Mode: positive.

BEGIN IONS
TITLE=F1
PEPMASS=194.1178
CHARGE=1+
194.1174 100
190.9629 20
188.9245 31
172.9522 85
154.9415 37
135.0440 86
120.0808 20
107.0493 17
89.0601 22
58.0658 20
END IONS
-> Peaks explained: 135.0440 C8H7O2+, 120.0808 C8H10N+, 58.0658 C3H8N+. Ion C11H16NO2+, likely [M+H]+ of C11H15NO2; structure open. It comes off at 31 s.

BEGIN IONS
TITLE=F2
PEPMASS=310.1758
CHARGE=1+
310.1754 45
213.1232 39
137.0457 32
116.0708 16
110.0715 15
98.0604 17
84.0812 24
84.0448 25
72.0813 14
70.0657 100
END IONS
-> Tentatively Pro-Pro-Pro, O=C(O)C1CCCN1C(=O)C1CCCN1C(=O)C1CCCN1 or a related isomer (C15H23N3O4, [M+H]+). It comes off at 31 s.
Ranked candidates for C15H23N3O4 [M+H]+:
  Pro-Pro-Pro, O=C(O)C1CCCN1C(=O)C1CCCN1C(=O)C1CCCN1 70%
  not listed 30%

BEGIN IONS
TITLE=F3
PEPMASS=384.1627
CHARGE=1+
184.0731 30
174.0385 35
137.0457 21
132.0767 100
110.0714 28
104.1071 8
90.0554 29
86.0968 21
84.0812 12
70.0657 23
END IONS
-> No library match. No formula scored well. By mass alone: 110.0714 C5H8N3+, 90.0554 C3H8NO2+, 70.0657 C4H8N+. Possible markers: 110.0714 (histidine immonium), 70.0657 (proline immonium). It comes off at 31 s.

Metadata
Organism or sample type: Mus musculus
MS platform: Q Exactive Plus
Run details: health: acute Chagas disease; treatment: infected, benznidazole; strain: C3H/HeJ; time: 17 days after infection; material: oesophagus; method: C8 column, positive mode, Q Exactive Plus
Dataset: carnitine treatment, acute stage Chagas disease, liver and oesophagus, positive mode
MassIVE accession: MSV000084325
